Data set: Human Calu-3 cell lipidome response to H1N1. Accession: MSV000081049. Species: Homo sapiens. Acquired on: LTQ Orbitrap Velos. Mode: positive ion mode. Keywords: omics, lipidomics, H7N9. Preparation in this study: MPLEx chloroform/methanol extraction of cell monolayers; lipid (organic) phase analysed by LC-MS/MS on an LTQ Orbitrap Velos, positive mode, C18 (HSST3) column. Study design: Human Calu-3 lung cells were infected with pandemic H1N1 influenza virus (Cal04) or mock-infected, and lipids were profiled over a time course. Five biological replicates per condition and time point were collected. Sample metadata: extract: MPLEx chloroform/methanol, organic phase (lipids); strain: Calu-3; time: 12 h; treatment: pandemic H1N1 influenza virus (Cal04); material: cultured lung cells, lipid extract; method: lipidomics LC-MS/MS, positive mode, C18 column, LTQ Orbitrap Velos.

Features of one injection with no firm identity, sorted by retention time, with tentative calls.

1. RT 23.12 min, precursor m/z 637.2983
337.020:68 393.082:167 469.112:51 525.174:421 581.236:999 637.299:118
Tentative composition C33H51O8P2+. This ion alone may not settle the call. Estimated probability 0.71.
Annotated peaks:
  m/z 337.020 C11H15O8P2+
  m/z 393.082 C15H23O8P2+
  m/z 469.112 C21H27O8P2+
  m/z 525.174 C25H35O8P2+
  m/z 581.236 C29H43O8P2+
  m/z 637.299 C33H51O8P2+ (precursor)

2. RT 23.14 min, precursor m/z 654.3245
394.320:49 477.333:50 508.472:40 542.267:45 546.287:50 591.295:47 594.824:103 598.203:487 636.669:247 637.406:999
Tentative composition C33H54NO8P2+. This scan alone may not settle the call. Much of the strong signal is not assigned to this ion.

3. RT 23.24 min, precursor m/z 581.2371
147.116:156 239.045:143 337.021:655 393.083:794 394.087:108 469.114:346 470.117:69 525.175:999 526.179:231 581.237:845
Mass differences fit C4H8 to 525.175. Small ions: 147.116 C11H15+. Candidate ion formulas, none certain: C30H37N4O6S+ (87% of fragment height).

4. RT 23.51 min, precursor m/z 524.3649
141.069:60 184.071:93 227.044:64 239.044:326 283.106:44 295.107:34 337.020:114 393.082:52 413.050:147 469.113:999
The ion is C26H55NO7P+. Much of the strong signal is not assigned to this ion.

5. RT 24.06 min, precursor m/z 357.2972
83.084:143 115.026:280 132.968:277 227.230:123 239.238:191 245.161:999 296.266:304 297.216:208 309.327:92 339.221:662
Tentative composition C21H41O4+. This scan alone may not settle the call. Much of the strong signal is not assigned to this ion.

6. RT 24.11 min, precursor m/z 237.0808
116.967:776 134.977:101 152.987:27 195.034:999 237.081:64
Likely calcium adduct ion: CaC8H21O3S+. Estimated probability 0.93.

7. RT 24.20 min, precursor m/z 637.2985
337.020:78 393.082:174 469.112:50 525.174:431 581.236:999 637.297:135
Mass differences fit C4H8 to 581.236. Candidate ion formulas, none certain: C33H51O8P2+ (100% of fragment height).

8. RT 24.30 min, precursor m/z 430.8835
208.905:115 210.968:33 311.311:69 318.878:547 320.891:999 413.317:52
Reads as inorganic or metal-containing ion. This scan alone may not settle the call. Estimated probability 0.78.

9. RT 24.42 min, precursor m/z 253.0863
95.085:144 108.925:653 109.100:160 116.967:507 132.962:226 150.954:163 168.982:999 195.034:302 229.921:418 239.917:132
Small ions: 109.100 C8H13+, 95.085 C7H11+.

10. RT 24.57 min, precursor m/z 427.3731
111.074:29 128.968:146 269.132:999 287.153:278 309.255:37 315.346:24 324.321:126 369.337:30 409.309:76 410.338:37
The ion is C26H51O4+. This scan alone may not settle the call. Much of the strong signal is not assigned to this ion.

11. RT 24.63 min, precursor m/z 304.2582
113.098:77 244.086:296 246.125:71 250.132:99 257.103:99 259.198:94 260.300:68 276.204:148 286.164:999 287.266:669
The ion is C18H35NNaO+. This ion alone may not settle the call. Much of the strong signal is not assigned to this ion.

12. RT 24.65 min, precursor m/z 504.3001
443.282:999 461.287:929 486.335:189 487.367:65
The ion is C23H48NNaO7P+. This scan alone may not settle the call.

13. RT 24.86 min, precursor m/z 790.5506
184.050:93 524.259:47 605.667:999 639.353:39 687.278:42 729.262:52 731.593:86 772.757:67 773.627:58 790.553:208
Tentative composition C42H81NO10P+. This scan alone may not settle the call. Much of the strong signal is not assigned to this ion.

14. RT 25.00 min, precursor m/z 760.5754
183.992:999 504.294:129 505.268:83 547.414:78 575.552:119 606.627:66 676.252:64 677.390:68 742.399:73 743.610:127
Tentatively the lipid PC 34:1 (C42H82NO8P, [M+H]+). This scan alone may not settle the call. Estimated probability 0.54.

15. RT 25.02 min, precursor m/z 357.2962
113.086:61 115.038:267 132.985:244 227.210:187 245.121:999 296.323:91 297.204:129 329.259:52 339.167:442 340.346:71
The ion is C21H41O4+. This scan alone may not settle the call. Much of the strong signal is not assigned to this ion.

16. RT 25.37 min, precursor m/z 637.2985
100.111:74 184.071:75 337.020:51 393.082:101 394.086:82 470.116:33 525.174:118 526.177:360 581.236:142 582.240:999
Mass differences fit C4H8 to 581.236. Small ions: 100.111 C6H14N+.

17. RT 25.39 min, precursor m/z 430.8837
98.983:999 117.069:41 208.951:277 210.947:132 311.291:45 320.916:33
Reads as inorganic or metal-containing ion. Estimated probability 0.80.

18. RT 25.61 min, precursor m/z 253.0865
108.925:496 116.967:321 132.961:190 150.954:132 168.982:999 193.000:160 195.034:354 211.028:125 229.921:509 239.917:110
Unassigned.

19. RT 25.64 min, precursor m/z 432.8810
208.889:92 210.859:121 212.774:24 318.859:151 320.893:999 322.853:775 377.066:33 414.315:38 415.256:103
Reads as inorganic or metal-containing ion. This scan alone may not settle the call. Estimated probability 0.78.

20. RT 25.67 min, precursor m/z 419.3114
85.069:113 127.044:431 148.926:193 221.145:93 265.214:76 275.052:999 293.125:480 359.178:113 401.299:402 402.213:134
Tentative composition C26H43O4+. Much of the strong signal is not assigned to this ion.

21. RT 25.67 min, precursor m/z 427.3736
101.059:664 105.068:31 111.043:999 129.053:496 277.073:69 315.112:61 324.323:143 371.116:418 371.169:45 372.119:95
Candidate ion formulas, none certain: C26H51O4+ (48% of fragment height). If right, neutral C26H50O4, [M+H]+. If C26H51O4+: fragments: 129.053 C6H9O3+, 111.043 C6H7O2+, 101.059 C5H9O2+.

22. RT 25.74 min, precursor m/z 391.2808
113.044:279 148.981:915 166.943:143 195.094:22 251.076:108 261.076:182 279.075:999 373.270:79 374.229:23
The ion is C24H39O4+. This scan alone may not settle the call. Much of the strong signal is not assigned to this ion.

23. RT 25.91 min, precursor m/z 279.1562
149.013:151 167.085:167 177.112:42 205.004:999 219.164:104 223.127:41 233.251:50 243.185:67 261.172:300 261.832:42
The ion is C16H23O4+. This scan alone may not settle the call. Much of the strong signal is not assigned to this ion.

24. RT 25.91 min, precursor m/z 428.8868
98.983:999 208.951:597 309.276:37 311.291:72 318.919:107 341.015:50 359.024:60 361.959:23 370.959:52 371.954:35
The ion is C9H16Cl6O4P+.

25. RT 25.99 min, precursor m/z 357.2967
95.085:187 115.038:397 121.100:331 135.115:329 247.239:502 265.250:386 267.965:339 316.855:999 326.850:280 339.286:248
The ion is C21H41O4+. Class: Glycerolipids. Estimated probability 1.00.
Annotated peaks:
  m/z 95.085 C7H11+
  m/z 115.038 C5H7O3+
  m/z 121.100 C9H13+
  m/z 135.115 C10H15+
  m/z 247.239 C18H31+
  m/z 265.250 C18H33O+
  m/z 339.286 C21H39O3+

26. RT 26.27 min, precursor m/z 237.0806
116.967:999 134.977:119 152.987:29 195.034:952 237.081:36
Likely calcium adduct ion: CaC8H21O3S+. Estimated probability 0.93.

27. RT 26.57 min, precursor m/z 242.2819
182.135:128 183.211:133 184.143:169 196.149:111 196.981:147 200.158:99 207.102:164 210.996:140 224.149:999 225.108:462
The ion is C16H36N+. Much of the strong signal is not assigned to this ion.

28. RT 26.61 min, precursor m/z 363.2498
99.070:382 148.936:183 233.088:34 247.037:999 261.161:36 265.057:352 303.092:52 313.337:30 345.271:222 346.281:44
The ion is C22H35O4+. This scan alone may not settle the call. Much of the strong signal is not assigned to this ion.

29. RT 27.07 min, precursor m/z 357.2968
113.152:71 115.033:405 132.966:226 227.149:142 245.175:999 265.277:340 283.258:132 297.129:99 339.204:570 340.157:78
The ion is C21H41O4+. This scan alone may not settle the call. Much of the strong signal is not assigned to this ion.

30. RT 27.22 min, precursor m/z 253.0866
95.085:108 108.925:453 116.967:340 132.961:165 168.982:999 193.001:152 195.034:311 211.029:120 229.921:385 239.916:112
Small ions: 95.085 C7H11+.

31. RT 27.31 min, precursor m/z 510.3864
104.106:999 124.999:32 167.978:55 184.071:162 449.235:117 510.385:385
Likely the lipid LPC O-18:0 (C26H56NO6P, [M+H]+). Estimated probability 0.74.
Annotated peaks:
  m/z 104.106 C5H14NO+
  m/z 184.071 C5H15NO4P+
  m/z 510.385 C26H57NO6P+ (precursor)

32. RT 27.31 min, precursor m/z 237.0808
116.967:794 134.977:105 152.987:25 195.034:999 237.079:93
Likely calcium adduct ion: CaC8H21O3S+. Estimated probability 0.93.

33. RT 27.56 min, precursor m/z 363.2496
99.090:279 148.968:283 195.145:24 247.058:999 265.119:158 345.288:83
The ion is C22H35O4+. This scan alone may not settle the call. Much of the strong signal is not assigned to this ion.

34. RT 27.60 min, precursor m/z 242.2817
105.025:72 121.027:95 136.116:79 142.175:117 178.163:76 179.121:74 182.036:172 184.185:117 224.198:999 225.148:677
Tentative composition C16H36N+. Much of the strong signal is not assigned to this ion.
